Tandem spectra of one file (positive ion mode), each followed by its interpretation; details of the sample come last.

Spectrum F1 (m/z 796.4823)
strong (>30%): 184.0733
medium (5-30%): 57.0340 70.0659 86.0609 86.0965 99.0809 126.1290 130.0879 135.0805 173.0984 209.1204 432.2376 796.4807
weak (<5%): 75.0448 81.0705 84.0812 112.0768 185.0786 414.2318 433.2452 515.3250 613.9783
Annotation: Fragments with one fitting formula: 99.0809 C6H11O+, 86.0965 C5H12N+, 86.0609 C4H8NO+, 70.0659 C4H8N+, 57.0340 C3H5O+. No formula scored well. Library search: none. RT = 210 s

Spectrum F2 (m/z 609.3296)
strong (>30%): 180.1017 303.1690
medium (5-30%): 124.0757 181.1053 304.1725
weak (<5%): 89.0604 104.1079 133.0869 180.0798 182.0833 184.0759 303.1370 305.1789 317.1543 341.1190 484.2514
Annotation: C33H45N4O7+; most likely C33H44N4O7 as [M+H]+. No structure assigned. Likely class: Tetrapyrroles and derivatives. RT = 211 s.
Chance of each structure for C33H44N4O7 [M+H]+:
- CCC1=C(C)C(Cc2[nH]c(Cc3[nH]c(CC4NC(=O)C(C)=C4CCO)c(C)c3CCC(=O)O)c(CCC(=O)O)c2C)NC1=O 30%
- CC=C1C(=O)NC(Cc2[nH]c(Cc3[nH]c(=CC4NC(=O)C(C)C4CC)c(=CO)c3CCC(=O)O)c(CCC(=O)O)c2C)C1C 4%
- CCC1C(=O)NC(Cc2[nH]c(Cc3[nH]c(C=C4NC(=O)C(C)C4CC)c(C)c3CCC(=O)O)c(CCC(=O)O)c2C)C1=CO 4%
- none of these 62%
Assigned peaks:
- 124.0757 = C7H10NO+
- 180.1017 = C10H14NO2+
- 303.1690 = C17H23N2O3+

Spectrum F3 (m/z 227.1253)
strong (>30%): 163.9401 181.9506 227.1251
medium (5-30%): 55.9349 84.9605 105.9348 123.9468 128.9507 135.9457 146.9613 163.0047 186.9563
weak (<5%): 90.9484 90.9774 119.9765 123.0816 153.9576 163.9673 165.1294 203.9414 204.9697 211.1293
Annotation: Reads as inorganic or metal-containing ion. RT = 211 s

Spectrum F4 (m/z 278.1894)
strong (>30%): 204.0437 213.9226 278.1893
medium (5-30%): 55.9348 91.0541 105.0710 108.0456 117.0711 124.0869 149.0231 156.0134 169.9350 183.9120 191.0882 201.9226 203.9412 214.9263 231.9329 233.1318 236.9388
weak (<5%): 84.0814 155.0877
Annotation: Ion formula C20H24N+; adduct and structure open. Much of the strong signal is not assigned to this ion. RT = 212 s

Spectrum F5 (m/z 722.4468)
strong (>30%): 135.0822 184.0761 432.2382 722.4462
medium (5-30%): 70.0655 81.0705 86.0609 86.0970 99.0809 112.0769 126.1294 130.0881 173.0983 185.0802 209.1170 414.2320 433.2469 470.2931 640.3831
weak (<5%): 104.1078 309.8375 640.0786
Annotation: Fragments with one fitting formula: 104.1078 C5H14NO+, 99.0809 C6H11O+, 86.0970 C5H12N+, 86.0609 C4H8NO+, 81.0705 C6H9+, 70.0655 C4H8N+. No formula scored well. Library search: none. RT = 213 s

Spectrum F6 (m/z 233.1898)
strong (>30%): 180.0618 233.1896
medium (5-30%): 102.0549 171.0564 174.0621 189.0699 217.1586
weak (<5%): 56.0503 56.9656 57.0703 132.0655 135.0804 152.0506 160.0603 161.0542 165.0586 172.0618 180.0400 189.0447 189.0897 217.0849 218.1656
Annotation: Tentative composition C16H25O+. The call may need more than this one scan. RT = 213 s

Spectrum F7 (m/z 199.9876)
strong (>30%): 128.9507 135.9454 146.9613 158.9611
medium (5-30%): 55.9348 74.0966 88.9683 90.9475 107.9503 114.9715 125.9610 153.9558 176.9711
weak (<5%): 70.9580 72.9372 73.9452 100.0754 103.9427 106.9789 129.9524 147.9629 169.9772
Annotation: Reads as inorganic or metal-containing ion. RT = 214 s

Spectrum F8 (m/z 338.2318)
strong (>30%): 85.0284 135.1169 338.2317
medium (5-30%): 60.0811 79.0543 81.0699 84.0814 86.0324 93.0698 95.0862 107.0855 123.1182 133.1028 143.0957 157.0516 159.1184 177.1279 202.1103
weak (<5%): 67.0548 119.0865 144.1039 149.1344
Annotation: C19H32NO4+; most likely C19H31NO4 as [M+H]+. No structure assigned. RT = 214 s.
Assigned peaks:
- 60.0811 = C3H10N+
- 67.0548 = C5H7+
- 79.0543 = C6H7+
- 81.0699 = C6H9+
- 84.0814 = C5H10N+
- 85.0284 = C4H5O2+
- 93.0698 = C7H9+
- 95.0862 = C7H11+
- 107.0855 = C8H11+
- 135.1169 = C10H15+
- 177.1279 = C12H17O+ loss of C7H15NO3
- 338.2317 = C19H32NO4+ (precursor)

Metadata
Source: Homo sapiens
Instrument: Q Exactive
Preparation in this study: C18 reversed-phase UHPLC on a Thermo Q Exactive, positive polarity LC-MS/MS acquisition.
Method: C18 RP-UHPLC, positive mode, Q Exactive
Material: blood plasma
Dataset: ONR HumanStudy
Keywords: Sleep
MassIVE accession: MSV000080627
